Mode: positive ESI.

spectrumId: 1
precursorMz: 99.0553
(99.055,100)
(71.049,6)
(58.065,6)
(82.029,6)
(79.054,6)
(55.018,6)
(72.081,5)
Losses from the precursor: NH3 to 82.029. Ion formula C4H7N2O+; adduct and structure open. The spectrum may be mixed. Observed at 23.6 min. CE 40.

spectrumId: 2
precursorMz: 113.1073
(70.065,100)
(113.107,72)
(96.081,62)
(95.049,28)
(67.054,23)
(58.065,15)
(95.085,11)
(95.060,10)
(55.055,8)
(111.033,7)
Losses from the precursor: NH3 to 96.081. Candidate ion formulas, none certain: C6H13N2+ 0.90. If right, neutral C6H12N2, [M+H]+. If C6H13N2+: peaks explained: 96.081 C6H10N+, 70.065 C4H8N+, 67.054 C5H7+, 58.065 C3H8N+. The spectrum may be mixed. Observed at 23.6 min. CE 40.

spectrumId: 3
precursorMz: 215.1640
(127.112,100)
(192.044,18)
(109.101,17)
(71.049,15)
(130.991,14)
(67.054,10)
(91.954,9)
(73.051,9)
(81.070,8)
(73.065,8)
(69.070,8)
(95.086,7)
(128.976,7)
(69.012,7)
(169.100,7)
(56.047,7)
Main product ions: 127.112 C8H15O+, 109.101 C8H13+, 71.049 C4H7O+, 67.054 C5H7+. Likely formula C12H22O3 ([M+H]+, ion C12H23O3+). (p = 0.89). Observed at 23.6 min. CE 40.

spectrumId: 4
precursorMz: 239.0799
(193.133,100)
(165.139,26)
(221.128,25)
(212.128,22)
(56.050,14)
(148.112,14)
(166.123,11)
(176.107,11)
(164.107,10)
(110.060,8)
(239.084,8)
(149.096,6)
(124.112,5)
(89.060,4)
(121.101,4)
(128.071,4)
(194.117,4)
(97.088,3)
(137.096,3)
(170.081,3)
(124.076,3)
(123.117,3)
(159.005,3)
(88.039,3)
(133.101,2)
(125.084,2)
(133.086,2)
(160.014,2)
Small ions: 110.060 C6H8NO+, 56.050 C3H6N+. The spectrum may be mixed. Observed at 23.6 min. CE 40.

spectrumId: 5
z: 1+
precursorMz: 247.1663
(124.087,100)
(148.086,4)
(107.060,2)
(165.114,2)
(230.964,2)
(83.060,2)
Fragments: 148.086 C8H10N3+, 124.087 C6H10N3+. Tentative composition C12H19N6+. (p = 0.74). Observed at 23.6 min. CE 40.

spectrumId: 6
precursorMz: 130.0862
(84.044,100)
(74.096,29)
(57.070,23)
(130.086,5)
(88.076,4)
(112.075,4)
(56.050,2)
Losses from the precursor: C2H6O to 84.044. Likely formula C6H11NO2 ([M+H]+, ion C6H12NO2+). Likely class: Carboxylic acids and derivatives. (p = 0.87) The spectrum may be mixed. Observed at 23.7 min. CE 40.
Possible structures for C6H11NO2 [M+H]+ (probability): Pipecolic acid, O=C(O)C1CCCCN1, p=0.31; not listed, p=0.69

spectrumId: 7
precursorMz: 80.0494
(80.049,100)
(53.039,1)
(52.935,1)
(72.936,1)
Losses from the precursor: HCN to 53.039. Ion formula C5H6N+; adduct and structure open. Observed at 23.7 min. CE 40.

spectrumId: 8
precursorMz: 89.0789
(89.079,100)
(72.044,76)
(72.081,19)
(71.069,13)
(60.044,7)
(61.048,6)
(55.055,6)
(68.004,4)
Likely formula C4H9NO ([M+H]+, ion C4H10NO+). What was isolated is the M+1 isotope of that ion. (p = 0.91) The spectrum may be mixed. Observed at 23.7 min. CE 40.

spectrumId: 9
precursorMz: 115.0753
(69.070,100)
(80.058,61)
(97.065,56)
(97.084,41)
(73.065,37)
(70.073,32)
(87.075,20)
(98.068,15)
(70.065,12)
Losses from the precursor: H2O to 97.065, C2H2O to 73.065, CH2O2 to 69.070. Small ions: 97.065 C6H9O+, 73.065 C4H9O+, 70.065 C4H8N+, 69.070 C5H9+. The spectrum may be mixed. Observed at 23.7 min. CE 40.

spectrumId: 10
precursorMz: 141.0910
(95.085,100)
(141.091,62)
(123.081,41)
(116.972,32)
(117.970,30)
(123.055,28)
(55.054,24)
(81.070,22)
Losses from the precursor: H2O to 123.081, CH2O2 to 95.085, C2H4O2 to 81.070. Likely formula C8H12O2 ([M+H]+, ion C8H13O2+). (p = 0.86). Observed at 23.8 min. CE 40.

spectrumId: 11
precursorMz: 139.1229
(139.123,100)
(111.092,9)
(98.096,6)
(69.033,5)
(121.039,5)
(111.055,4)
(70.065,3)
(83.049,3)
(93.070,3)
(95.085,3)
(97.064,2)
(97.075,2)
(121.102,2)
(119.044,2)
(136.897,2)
Losses from the precursor: C2H4 to 111.092. Ion formula C8H15N2+; adduct and structure open. A better scan would help confirm this. (p = 0.97) The spectrum may be mixed. Observed at 23.8 min. CE 40.

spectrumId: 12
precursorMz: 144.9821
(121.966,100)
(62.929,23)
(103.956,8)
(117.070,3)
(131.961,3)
Likely inorganic or metal-containing ion. (p = 0.80). Observed at 23.8 min. CE 40.

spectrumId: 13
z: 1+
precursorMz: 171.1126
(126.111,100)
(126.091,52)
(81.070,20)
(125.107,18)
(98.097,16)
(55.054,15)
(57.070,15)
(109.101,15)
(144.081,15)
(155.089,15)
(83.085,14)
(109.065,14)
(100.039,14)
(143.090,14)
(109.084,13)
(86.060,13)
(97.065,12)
Losses from the precursor: CH3NO to 126.091, CH2O2 to 125.107. Assigned ions: 126.091 C7H12NO+, 125.107 C7H13N2+, 81.070 C6H9+. Likely formula C8H14N2O2 ([M+H]+, ion C8H15N2O2+). (p = 0.77). Observed at 23.8 min. CE 40.
Possible structures for C8H14N2O2 [M+H]+ (probability): Levetiracetam, CCC(C(N)=O)N1CCCC1=O, p=0.24; not listed, p=0.76

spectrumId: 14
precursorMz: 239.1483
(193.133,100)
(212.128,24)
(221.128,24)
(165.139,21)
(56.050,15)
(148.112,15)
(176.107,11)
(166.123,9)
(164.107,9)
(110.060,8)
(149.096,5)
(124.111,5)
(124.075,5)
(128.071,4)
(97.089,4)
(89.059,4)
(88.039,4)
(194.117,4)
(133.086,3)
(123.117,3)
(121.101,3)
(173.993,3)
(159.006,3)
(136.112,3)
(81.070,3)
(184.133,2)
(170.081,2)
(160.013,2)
Small ions: 166.123 C10H16NO+, 165.139 C10H17N2+, 164.107 C10H14NO+, 124.111 C8H14N+, 110.060 C6H8NO+, 56.050 C3H6N+. The spectrum may be mixed. Observed at 23.8 min. CE 40.

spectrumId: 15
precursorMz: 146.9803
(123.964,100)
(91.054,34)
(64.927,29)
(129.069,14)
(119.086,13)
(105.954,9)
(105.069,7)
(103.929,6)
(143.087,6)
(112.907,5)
Likely inorganic or metal-containing ion. A better scan would help confirm this. (p = 0.78) The spectrum may be mixed. Observed at 23.8 min. CE 40.

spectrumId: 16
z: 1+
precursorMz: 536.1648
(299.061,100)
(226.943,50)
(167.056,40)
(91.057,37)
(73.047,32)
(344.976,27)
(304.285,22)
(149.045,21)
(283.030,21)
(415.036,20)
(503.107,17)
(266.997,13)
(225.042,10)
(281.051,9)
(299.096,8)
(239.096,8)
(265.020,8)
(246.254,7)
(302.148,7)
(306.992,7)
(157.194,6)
Likely siloxane background ion. (p = 0.95). Observed at 23.9 min. CE 40.

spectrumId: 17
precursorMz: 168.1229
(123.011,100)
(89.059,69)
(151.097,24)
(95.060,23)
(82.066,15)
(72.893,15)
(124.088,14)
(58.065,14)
Assigned ions: 151.097 C6H15O4+, 89.059 C4H9O2+. Likely formula C6H14O4 ([M+NH4]+, ion C6H18NO4+). The spectrum may be mixed. Observed at 23.9 min. CE 40.

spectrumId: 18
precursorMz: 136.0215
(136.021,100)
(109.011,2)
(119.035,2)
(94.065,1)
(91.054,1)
Losses from the precursor: HCN to 109.011. Tentative composition C7H6NS+. Observed at 23.9 min. CE 40.

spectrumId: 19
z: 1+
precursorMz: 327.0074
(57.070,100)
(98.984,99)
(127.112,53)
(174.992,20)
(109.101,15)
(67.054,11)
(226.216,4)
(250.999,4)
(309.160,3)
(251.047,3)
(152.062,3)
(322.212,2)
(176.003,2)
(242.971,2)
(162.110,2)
Main product ions: 127.112 C8H15O+, 109.101 C8H13+, 57.070 C4H9+. Tentative composition C9H19Cl3O4P+. (p = 0.62) The spectrum may be mixed. Observed at 23.9 min. CE 40.

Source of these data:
MS platform: Thermo Q Exactive HF-X Orbitrap
Sample: method: data-dependent MS/MS, positive mode; run type: pooled QC; material: Brain; chromatography: HILIC; SeQuant ZIC- pHILIC (150 x 2.1mm,5um)
Dataset: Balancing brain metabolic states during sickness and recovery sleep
